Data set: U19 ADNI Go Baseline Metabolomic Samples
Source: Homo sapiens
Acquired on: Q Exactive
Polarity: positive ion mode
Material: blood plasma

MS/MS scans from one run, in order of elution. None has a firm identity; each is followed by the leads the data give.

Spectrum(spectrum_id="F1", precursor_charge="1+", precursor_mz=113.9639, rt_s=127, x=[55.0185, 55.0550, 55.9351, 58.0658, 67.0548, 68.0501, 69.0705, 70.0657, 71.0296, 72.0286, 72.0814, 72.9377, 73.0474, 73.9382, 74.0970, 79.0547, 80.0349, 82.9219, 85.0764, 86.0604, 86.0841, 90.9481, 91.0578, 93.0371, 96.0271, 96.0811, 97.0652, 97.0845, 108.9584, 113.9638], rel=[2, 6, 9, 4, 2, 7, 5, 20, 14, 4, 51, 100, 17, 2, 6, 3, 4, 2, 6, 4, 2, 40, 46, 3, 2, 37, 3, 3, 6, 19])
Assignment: Probably not a sample metabolite as such: iron adduct ion, FeC2H4NO+. A better scan would help confirm this. Confidence 0.95.

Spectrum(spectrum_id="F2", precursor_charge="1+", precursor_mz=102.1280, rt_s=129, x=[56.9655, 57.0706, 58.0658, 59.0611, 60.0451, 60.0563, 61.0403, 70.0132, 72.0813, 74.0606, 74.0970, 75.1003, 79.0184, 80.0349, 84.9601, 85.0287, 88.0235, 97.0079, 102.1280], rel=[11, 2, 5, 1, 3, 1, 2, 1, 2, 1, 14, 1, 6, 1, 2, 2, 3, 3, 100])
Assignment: Tentatively Triethylamine, CCN(CC)CC (C6H15N, [M+H]+).

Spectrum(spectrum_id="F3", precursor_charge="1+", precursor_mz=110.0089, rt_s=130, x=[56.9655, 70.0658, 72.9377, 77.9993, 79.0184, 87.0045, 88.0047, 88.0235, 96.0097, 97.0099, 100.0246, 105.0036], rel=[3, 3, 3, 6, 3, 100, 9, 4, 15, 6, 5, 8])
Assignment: Probably not a sample metabolite as such: magnesium adduct ion, MgC3H4NO2+. Confidence 0.94.

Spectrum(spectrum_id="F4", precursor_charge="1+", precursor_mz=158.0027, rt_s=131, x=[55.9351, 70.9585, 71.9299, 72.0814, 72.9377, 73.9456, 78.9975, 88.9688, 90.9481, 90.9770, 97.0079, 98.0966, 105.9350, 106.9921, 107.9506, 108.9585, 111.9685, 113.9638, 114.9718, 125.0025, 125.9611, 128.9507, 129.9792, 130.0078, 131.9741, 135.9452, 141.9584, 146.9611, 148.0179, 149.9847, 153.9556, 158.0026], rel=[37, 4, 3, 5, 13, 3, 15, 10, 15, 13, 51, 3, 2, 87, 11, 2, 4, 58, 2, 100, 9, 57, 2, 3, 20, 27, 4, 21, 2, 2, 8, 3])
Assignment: Probably not a sample metabolite as such: iron adduct ion, FeC5H10O2+. A better scan would help confirm this. Confidence 0.95.

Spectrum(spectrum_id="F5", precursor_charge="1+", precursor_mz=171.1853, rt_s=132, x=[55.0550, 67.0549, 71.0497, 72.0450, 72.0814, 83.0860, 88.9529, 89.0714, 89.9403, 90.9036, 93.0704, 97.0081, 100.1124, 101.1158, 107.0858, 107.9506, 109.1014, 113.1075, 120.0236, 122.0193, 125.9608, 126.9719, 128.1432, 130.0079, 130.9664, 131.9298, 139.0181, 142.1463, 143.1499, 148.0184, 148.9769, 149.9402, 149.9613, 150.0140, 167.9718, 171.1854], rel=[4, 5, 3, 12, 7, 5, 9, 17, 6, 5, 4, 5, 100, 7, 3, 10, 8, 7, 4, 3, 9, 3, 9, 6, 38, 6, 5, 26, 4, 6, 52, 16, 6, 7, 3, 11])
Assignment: Ion formula C10H23N2+; adduct and structure open. A better scan would help confirm this.

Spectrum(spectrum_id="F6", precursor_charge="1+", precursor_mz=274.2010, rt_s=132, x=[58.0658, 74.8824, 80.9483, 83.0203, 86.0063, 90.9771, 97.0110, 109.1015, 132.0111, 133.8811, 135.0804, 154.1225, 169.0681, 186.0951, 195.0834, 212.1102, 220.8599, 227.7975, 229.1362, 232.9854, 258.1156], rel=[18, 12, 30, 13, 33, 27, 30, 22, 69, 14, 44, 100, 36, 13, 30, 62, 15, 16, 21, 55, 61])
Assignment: Ion formula probably C14H28NO4+. Much of the strong signal is not assigned to this ion.

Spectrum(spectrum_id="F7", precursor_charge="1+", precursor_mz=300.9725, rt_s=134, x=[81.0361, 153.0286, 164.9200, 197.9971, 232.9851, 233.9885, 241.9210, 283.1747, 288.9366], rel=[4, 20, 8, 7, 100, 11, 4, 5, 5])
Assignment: Likely inorganic or metal-containing ion. Confidence 0.80.

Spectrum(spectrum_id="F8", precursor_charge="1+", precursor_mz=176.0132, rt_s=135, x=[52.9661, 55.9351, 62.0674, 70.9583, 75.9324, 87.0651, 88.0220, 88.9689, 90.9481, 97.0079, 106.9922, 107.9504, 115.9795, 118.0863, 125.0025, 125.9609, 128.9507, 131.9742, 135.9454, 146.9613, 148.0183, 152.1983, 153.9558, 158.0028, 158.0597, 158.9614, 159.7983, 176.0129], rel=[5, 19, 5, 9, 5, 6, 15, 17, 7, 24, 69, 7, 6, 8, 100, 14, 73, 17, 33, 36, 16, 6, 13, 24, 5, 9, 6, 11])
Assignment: Likely inorganic or metal-containing ion. A better scan would help confirm this. Confidence 0.78.

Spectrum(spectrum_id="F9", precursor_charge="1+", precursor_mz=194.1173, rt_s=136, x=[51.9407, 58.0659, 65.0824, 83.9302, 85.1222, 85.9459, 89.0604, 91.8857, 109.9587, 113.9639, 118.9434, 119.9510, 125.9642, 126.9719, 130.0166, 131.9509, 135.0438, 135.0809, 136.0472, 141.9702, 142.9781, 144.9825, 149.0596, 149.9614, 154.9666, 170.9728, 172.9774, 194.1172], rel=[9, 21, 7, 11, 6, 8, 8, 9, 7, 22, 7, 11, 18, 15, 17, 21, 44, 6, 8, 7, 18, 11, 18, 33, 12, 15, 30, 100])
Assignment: Ion formula C11H16NO2+; adduct and structure open. A better scan would help confirm this. Much of the strong signal is not assigned to this ion.

Spectrum(spectrum_id="F10", precursor_charge="1+", precursor_mz=245.1856, rt_s=138, x=[81.0703, 86.0969, 87.1002, 88.9830, 90.9769, 93.9064, 101.0600, 109.0650, 124.0870, 127.0754, 132.1018, 137.8922, 154.1404, 155.0697, 169.0855, 199.1802, 206.1402, 222.9317, 245.1856], rel=[3, 100, 6, 2, 4, 2, 4, 9, 46, 2, 4, 2, 2, 3, 11, 3, 3, 3, 7], label=["", "C5H12N+ (C7H13NO3 lost)", "", "", "", "", "", "C7H9O+ (C5H16N2O2 lost)", "", "", "", "", "", "", "", "", "", "", "C12H25N2O3+ precursor"])
Assignment: [M+H]+ of C12H24N2O3; a weak lead is Leucylleucine, CC(C)CC(N)C(=O)NC(CC(C)C)C(=O)O or something close to it. Class: Carboxylic acids and derivatives. Confidence 0.50.
Structure candidates for C12H24N2O3 [M+H]+, most likely first: 0.50 Leucylleucine, CC(C)CC(N)C(=O)NC(CC(C)C)C(=O)O; 0.05 H-Leu-Ile-OH, CCC(C)C(NC(=O)C(N)CC(C)C)C(=O)O; 0.04 H-Ile-Leu-OH, CCC(C)C(N)C(=O)NC(CC(C)C)C(=O)O; 0.03 Isoleucylisoleucine, CCC(C)C(N)C(=O)NC(C(=O)O)C(C)CC; 0.38 other

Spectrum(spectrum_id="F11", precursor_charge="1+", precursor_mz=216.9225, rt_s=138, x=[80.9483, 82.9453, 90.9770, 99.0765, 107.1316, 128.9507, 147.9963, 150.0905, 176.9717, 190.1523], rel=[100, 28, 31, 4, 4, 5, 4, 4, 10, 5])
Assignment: Probably not a sample metabolite as such: salt cluster ion, C2O2ClF3Na3+. Confidence 0.97.

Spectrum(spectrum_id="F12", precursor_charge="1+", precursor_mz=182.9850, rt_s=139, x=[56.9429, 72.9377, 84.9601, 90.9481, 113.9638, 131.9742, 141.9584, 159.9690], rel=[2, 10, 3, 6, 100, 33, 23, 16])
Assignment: Likely inorganic or metal-containing ion. Confidence 0.80.

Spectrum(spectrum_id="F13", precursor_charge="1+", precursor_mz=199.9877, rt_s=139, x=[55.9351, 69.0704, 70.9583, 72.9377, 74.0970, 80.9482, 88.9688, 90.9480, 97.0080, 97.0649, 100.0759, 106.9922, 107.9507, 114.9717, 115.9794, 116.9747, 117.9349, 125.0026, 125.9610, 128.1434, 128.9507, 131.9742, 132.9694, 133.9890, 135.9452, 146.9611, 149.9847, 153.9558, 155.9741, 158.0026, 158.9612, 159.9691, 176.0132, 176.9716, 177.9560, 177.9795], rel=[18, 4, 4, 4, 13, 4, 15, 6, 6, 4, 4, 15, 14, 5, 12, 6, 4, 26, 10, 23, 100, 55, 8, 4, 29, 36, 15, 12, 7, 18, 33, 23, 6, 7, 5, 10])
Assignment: Likely inorganic or metal-containing ion. Confidence 0.80.

Spectrum(spectrum_id="F14", precursor_charge="1+", precursor_mz=263.1387, rt_s=139, x=[70.0657, 71.0690, 80.9483, 82.9453, 128.9536, 142.9384, 158.9359, 164.9204, 169.0859, 203.1249, 231.9413, 242.2375, 263.1387], rel=[100, 6, 10, 3, 11, 2, 2, 3, 6, 2, 3, 2, 20], label=["C4H8N+ (C10H11NO3 lost)", "", "", "", "", "", "", "", "C9H13O3+ (C5H6N2 lost)", "", "", "", "C14H19N2O3+ precursor"])
Assignment: [M+H]+ of C14H18N2O3; probably Prolylyphenylalanine, O=C(O)C(Cc1ccccc1)NC(=O)C1CCCN1 or a near isomer. Confidence 0.76.
Structure candidates for C14H18N2O3 [M+H]+, most likely first: 0.76 Prolylyphenylalanine, O=C(O)C(Cc1ccccc1)NC(=O)C1CCCN1; 0.24 other

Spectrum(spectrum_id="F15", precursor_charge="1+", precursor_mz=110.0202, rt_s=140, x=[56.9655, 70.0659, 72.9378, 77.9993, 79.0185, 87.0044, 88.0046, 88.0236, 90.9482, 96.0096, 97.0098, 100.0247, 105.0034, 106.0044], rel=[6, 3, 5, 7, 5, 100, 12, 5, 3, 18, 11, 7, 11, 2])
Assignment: Probably not a sample metabolite as such: magnesium adduct ion, MgC2H4N3O+. Confidence 0.91.
